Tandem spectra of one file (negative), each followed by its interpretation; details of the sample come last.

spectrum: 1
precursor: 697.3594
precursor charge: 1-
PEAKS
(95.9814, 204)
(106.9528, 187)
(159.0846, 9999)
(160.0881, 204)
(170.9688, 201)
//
Formula candidates: C41H53N4O2S2- 0.13. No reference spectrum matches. Elutes at 311 s. CE 30.

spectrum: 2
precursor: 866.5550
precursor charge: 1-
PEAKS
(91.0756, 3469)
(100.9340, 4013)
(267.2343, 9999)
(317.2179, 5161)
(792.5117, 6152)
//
Tentative composition C47H81NO11P-. This scan alone may not settle the call. Elutes at 312 s. CE 30.

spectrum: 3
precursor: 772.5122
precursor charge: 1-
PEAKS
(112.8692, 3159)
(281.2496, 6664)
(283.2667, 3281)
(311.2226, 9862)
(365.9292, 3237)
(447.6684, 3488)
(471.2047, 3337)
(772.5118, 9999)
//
Ion C41H75NO10P-, likely [M-H]- of C41H76NO10P; structure open. Elutes at 316 s. CE 30.

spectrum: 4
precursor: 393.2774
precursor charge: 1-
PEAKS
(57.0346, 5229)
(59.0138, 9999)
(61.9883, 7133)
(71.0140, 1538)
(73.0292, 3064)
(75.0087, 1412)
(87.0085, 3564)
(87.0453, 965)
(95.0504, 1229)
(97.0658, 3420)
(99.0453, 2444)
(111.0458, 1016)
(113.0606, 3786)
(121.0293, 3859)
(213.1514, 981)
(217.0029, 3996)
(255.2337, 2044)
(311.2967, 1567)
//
No confident formula. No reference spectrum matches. Elutes at 320 s. CE 30.

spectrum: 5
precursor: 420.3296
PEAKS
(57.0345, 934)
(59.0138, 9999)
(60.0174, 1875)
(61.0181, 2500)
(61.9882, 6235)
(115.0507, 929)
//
No confident formula. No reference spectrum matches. Elutes at 323 s. CE 30.

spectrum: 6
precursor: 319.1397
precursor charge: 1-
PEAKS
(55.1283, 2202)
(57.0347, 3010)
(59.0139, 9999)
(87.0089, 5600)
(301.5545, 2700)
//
Tentative composition C14H23O8-. Another ion of the same compound would help confirm this. (p = 0.76) The spectrum may be mixed. Elutes at 327 s. CE 30.
Peak assignments: m/z 57.0347 C3H5O-; m/z 59.0139 C2H3O2-; m/z 87.0089 C3H3O3-

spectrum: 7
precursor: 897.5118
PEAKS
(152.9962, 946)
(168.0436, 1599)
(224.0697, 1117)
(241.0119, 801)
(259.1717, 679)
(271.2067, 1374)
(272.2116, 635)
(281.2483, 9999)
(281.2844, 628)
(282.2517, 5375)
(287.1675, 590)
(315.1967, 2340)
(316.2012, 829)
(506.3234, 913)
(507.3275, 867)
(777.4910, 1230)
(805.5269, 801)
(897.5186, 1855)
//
Probably PI 38:6;O, C47H79O14P, as [M-H]-. (p = 0.74) The spectrum may be mixed. Elutes at 330 s. CE 30.
Peak assignments: m/z 152.9962 C3H6O5P-; m/z 168.0436 C8H8O4-•; m/z 224.0697 C11H12O5-•; m/z 241.0119 C6H10O8P-; m/z 271.2067 C19H27O-; m/z 281.2483 C18H33O2-; m/z 281.2844 C19H37O-; m/z 315.1967 C20H27O3-; m/z 777.4910 C40H74O12P- (C7H4O2 lost); m/z 897.5186 C47H78O14P- (precursor)

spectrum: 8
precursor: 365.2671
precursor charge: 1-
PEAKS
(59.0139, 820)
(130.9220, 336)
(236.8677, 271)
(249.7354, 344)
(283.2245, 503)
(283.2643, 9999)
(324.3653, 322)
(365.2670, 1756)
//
Formula candidates: C20H36F3O2- 0.16. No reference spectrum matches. Elutes at 342 s. CE 30.

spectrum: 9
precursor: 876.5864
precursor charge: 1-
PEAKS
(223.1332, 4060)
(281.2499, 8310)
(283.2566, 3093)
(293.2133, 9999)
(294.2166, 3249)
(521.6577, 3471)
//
Tentatively the lipid PC 36:3;O2 (C44H82NO10P, [M+CH3COO]-). The selected precursor is its M+2 isotope peak. (p = 0.63). Elutes at 359 s. CE 30.

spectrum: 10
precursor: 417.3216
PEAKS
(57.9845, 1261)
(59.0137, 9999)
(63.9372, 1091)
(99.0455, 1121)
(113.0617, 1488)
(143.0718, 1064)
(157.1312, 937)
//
Tentative composition C23H45O6-. (p = 0.90) The spectrum may be mixed. Elutes at 367 s. CE 30.
Peak assignments: m/z 59.0137 C2H3O2-; m/z 99.0455 C5H7O2-; m/z 113.0617 C6H9O2-; m/z 143.0718 C7H11O3-

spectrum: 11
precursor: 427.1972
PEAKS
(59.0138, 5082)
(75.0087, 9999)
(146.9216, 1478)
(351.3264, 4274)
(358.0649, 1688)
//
No confident formula. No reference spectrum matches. The spectrum may be mixed. Elutes at 375 s. CE 30.

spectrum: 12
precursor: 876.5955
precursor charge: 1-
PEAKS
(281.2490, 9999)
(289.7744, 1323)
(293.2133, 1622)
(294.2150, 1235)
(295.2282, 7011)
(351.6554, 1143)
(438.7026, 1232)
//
Tentatively the lipid PS 38:1 (C44H84NO10P, [M+CH3COO]-). (p = 0.55). Elutes at 382 s. CE 30.
Peak assignments: m/z 281.2490 C18H33O2-; m/z 295.2282 C18H31O3-

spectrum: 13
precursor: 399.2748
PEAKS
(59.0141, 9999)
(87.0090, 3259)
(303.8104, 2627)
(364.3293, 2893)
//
Tentative composition C22H39O6-. (p = 0.89) The spectrum may be mixed. Elutes at 399 s. CE 30.
Peak assignments: m/z 59.0141 C2H3O2-; m/z 87.0090 C3H3O3-

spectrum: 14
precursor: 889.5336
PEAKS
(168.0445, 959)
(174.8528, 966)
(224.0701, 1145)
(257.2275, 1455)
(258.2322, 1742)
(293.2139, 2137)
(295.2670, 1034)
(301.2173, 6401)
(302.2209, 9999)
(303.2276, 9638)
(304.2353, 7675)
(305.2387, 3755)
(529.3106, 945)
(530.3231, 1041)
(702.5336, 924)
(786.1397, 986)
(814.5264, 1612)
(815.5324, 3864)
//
Losses from the precursor: C2H2O3 to 815.5324. No confident formula. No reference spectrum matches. The spectrum may be mixed. Elutes at 441 s. CE 30.

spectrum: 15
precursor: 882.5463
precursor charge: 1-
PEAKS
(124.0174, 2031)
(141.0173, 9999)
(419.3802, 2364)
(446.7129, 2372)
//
Tentative composition C47H81NO12P-. Another ion of the same compound would help confirm this. Some main peaks are unassigned, so the spectrum may be mixed. Elutes at 521 s. CE 30.

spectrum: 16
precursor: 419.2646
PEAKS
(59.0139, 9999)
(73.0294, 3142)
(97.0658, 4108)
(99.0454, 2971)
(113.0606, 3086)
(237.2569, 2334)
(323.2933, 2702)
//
Formula candidates: C21H39O8- 0.92. Under C21H39O8-: main product ions: 113.0606 C6H9O2-, 99.0454 C5H7O2-, 97.0658 C6H9O-, 73.0294 C3H5O2-, 59.0139 C2H3O2-. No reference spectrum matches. The spectrum may be mixed. Elutes at 524 s. CE 30.

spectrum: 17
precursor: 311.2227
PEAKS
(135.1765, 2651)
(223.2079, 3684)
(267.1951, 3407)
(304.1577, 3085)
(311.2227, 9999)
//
The ion is C18H31O4-. This scan alone may not settle the call. The spectrum may be mixed. Elutes at 533 s. CE 30.

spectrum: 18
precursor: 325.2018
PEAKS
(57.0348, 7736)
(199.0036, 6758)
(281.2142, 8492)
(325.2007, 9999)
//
Tentative composition C18H29O5-. The spectrum may be mixed. Elutes at 574 s. CE 30.

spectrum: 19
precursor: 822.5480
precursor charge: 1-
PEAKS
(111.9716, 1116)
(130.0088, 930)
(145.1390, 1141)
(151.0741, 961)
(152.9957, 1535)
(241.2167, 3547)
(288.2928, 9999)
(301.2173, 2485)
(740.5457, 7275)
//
Tentative composition C42H81NO12P-. Another ion of the same compound would help confirm this. (p = 0.81). Elutes at 583 s. CE 30.
Peak assignments: m/z 152.9957 C3H6O5P-; m/z 241.2167 C15H29O2-; m/z 301.2173 C20H29O2-; m/z 740.5457 C38H79NO10P- (C4H2O2 lost)

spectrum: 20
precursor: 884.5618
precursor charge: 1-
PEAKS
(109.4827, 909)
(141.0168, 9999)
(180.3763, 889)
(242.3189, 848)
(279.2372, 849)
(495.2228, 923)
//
Tentative composition C47H83NO12P-. Another ion of the same compound would help confirm this. Some main peaks are unassigned, so the spectrum may be mixed. Elutes at 584 s. CE 30.

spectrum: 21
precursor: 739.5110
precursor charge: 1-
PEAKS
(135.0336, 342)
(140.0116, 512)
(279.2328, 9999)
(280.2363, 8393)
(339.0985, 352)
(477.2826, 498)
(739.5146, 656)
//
Lipid PE 36:4 (C41H74NO8P, [M-H]-); chains and positions are not fixed. The selected precursor is its M+1 isotope peak. (p = 0.91). Elutes at 618 s. CE 30.

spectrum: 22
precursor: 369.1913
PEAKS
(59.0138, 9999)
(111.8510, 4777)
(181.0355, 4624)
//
Tentative composition C19H29O7-. (p = 0.64) The spectrum may be mixed. Elutes at 655 s. CE 30.
Peak assignments: m/z 59.0138 C2H3O2-; m/z 181.0355 C5H9O7- (C14H20 lost)

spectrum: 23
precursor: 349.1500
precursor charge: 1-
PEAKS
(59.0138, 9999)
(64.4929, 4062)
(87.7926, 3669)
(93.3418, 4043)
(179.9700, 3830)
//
The ion is C15H25O9-. Another ion of the same compound would help confirm this. Some main peaks are unassigned, so the spectrum may be mixed. Elutes at 658 s. CE 30.

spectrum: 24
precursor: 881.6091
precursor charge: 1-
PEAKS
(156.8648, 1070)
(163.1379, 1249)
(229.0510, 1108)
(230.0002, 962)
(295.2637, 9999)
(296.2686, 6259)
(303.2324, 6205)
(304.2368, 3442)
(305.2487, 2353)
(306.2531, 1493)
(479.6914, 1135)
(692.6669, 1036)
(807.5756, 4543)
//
Tentative composition C49H87NO10P-. The selected precursor is its M+1 isotope peak. Elutes at 687 s. CE 30.

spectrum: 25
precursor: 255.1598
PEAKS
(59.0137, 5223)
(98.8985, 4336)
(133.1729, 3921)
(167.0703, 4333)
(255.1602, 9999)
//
Tentative composition C14H23O4-. The spectrum may be mixed. Elutes at 697 s. CE 30.

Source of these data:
Species: Caenorhabditis elegans
Mass spectrometer: Thermo Orbitrap ID-X Tribrid
Preparation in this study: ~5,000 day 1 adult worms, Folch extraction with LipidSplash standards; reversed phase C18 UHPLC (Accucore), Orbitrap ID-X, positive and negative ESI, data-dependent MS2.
Material: whole worms (day 1 adults)
Genotype: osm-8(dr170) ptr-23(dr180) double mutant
Method: negative mode lipidomics, C18
Time: day 1 adult
Medium: NGM plates with OP50, 51 mM NaCl
Study: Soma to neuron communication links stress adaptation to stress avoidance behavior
